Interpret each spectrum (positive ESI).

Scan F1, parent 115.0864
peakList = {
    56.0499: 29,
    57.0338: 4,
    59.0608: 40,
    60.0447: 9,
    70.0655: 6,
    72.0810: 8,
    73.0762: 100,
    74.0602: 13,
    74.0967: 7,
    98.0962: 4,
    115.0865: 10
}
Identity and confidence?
C5H11N2O+; most likely C5H10N2O as [M+H]+. No structure assigned. (p = 0.90). Retention 7.1 min.
Assigned peaks: m/z 56.0499 C3H6N+ (C2H5NO lost); m/z 57.0338 C3H5O+ (C2H6N2 lost); m/z 59.0608 C2H7N2+ (C3H4O lost); m/z 60.0447 C2H6NO+ (C3H5N lost); m/z 70.0655 C4H8N+ (CH3NO lost); m/z 72.0810 C4H10N+ (HNCO lost); m/z 73.0762 C3H9N2+ (C2H2O lost); m/z 74.0602 C3H8NO+ (C2H3N lost); m/z 115.0865 C5H11N2O+ precursor
Possible structures for C5H10N2O [M+H]+ (probability): 10% N-(1-aminopropylidene)acetamide, CCC(N)=NC(C)=O; 5% N-ethanimidoyl-N-methylacetamide, CC(=N)N(C)C(C)=O; 85% none of these

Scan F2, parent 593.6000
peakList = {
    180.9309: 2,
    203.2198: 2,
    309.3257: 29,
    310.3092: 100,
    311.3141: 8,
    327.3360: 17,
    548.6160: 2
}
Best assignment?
Likely CCCCCCCCCCCCCCCCCC(=O)NCCNC(=O)CCCCCCCCCCCCCCCCC or a close isomer (C38H76N2O2, [M+H]+). Likely class: Fatty Acyls. (p = 0.75). Retention 7.1 min.
Assigned peaks: m/z 309.3257 C20H41N2+; m/z 310.3092 C20H40NO+; m/z 327.3360 C20H43N2O+
Possible structures for C38H76N2O2 [M+H]+ (probability): 75% CCCCCCCCCCCCCCCCCC(=O)NCCNC(=O)CCCCCCCCCCCCCCCCC; 25% none of these

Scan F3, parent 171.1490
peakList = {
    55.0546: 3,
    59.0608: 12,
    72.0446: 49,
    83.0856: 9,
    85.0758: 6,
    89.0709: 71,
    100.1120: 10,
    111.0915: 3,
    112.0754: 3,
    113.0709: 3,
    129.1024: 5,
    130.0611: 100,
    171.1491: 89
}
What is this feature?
C9H19N2O+; most likely C9H18N2O as [M+H]+. No structure assigned. (p = 0.91). Retention 7.2 min.
Assigned peaks: m/z 59.0608 C2H7N2+ (C7H12O lost); m/z 72.0446 C3H6NO+ (C6H13N lost); m/z 83.0856 C6H11+ (C3H8N2O lost); m/z 85.0758 C4H9N2+ (C5H10O lost); m/z 89.0709 C3H9N2O+ (C6H10 lost); m/z 100.1120 C6H14N+ (C3H5NO lost); m/z 129.1024 C6H13N2O+ (C3H6 lost); m/z 171.1491 C9H19N2O+ precursor
Possible structures for C9H18N2O [M+H]+ (probability): 21% 3-amino-N-cyclohexylpropanamide, NCCC(=O)NC1CCCCC1; 5% 3-amino-N-(1-methylcyclopentyl)propanamide, CC1(NC(=O)CCN)CCCC1; 3% 2-amino-N-cyclohexylpropanamide, CC(N)C(=O)NC1CCCCC1; 3% 3-Cyclohexyl-1,1-dimethylurea, CN(C)C(=O)NC1CCCCC1; 68% none of these

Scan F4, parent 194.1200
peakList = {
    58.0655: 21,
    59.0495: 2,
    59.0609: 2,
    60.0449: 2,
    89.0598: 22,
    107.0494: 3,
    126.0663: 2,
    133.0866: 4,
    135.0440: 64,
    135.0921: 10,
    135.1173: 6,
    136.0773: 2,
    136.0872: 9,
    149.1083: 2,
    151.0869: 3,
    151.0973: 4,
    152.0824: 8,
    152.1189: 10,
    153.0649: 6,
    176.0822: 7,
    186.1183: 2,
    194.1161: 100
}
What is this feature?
C11H16NO2+; most likely C11H15NO2 as [M+H]+. No structure assigned. (p = 0.88). Retention 7.0 min.
Assigned peaks: m/z 58.0655 C3H8N+ (C8H8O2 lost); m/z 107.0494 C7H7O+ (C4H9NO lost); m/z 135.0440 C8H7O2+ (C3H9N lost); m/z 135.1173 C10H15+ (CHNO2 lost); m/z 136.0872 C9H12O+•; m/z 152.0824 C9H12O2+•; m/z 176.0822 C11H12O2+•; m/z 194.1161 C11H16NO2+ precursor

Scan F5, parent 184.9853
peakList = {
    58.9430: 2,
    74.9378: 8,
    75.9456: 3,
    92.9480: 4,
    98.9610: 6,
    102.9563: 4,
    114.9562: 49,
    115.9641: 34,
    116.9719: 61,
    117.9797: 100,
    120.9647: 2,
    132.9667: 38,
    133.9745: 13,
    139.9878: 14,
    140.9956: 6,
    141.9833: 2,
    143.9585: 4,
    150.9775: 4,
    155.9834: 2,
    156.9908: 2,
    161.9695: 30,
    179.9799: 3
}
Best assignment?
Reads as inorganic or metal-containing ion. (p = 0.80). Retention 7.1 min.

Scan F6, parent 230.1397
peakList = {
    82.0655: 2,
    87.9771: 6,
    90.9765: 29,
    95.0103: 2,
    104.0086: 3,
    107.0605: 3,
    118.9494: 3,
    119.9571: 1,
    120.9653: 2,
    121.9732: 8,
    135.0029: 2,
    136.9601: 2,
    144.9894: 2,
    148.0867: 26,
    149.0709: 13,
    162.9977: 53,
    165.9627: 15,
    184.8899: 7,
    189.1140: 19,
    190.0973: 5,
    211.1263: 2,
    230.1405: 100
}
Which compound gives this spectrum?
Tentative composition C12H16N5+. A better scan would help confirm this. Retention 7.2 min.

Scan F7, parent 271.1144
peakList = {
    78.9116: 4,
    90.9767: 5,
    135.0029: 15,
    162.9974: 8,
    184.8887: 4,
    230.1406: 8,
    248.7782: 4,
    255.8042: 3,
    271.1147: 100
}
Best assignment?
Reads as inorganic or metal-containing ion. A better scan would help confirm this. (p = 0.77). Retention 7.1 min.

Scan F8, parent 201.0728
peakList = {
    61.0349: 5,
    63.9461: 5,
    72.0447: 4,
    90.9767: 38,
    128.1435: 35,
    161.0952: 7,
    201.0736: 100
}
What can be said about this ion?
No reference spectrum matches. No confident formula. Retention 7.1 min.

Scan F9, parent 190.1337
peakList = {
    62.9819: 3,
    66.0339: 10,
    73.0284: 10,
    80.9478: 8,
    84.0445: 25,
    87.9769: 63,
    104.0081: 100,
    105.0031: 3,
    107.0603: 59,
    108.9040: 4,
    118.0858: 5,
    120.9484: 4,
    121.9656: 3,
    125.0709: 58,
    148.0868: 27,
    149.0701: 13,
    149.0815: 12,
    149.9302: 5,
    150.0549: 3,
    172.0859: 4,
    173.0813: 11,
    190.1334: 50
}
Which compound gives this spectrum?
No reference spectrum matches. No confident formula. Precursor loses C3H6 to 148.0868. Fragments with one fitting formula: 107.0603 C6H7N2+, 66.0339 C4H4N+. Retention 7.1 min.

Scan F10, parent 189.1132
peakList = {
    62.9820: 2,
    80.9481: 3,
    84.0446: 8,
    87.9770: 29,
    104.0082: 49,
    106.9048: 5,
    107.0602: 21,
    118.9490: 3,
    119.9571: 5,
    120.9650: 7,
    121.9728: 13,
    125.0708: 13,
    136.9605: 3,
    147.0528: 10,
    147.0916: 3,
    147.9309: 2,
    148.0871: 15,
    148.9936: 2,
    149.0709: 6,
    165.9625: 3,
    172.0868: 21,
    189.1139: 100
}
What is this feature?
Tentative composition C10H13N4+. Retention 7.3 min.

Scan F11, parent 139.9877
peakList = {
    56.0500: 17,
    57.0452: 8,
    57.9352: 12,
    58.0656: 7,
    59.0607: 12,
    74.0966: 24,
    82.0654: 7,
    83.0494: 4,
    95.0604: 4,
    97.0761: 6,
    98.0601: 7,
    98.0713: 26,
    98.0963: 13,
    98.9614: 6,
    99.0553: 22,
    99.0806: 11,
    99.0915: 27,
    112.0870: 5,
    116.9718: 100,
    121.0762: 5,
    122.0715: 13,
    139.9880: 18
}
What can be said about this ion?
Likely nickel adduct ion: NiC4H6N2+. (p = 0.60). Retention 7.1 min.

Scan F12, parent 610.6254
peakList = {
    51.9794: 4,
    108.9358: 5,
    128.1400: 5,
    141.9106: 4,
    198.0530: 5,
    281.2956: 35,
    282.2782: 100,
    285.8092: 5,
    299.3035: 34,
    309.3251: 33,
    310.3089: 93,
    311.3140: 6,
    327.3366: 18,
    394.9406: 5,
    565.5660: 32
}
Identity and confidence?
Tentative composition C38H80N3O2+. This ion alone may not settle the call. (p = 0.86). Retention 7.2 min.
Assigned peaks: m/z 281.2956 C18H37N2+; m/z 282.2782 C18H36NO+; m/z 309.3251 C20H41N2+; m/z 310.3089 C20H40NO+; m/z 327.3366 C20H43N2O+; m/z 565.5660 C36H73N2O2+ (C2H7N lost)

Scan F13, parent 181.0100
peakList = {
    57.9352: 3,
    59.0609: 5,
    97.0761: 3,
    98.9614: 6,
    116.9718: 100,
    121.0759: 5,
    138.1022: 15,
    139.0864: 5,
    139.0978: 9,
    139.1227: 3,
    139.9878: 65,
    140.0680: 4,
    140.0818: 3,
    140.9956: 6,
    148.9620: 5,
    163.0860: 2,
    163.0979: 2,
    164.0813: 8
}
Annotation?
Reads as inorganic or metal-containing ion. A better scan would help confirm this. (p = 0.78). Retention 7.1 min.

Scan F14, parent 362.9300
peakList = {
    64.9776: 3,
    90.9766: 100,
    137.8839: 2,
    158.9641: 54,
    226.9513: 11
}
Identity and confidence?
Likely salt cluster ion: C2H9O10SNa6+. (p = 0.97). Retention 7.1 min.

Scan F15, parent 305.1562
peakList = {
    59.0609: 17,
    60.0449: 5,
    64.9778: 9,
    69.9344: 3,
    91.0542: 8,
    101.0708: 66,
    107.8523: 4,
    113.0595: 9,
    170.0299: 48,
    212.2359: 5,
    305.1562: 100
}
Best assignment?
The ion is C12H26NaO7+. This ion alone may not settle the call. Some main peaks are unassigned, so the spectrum may be mixed. Retention 7.1 min.

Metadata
Source given for the study: environmental samples
MS platform: Q Exactive
Preparation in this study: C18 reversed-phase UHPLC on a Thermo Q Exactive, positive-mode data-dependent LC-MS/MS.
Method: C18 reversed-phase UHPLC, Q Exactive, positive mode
Title: EMP 500 Metabolomics
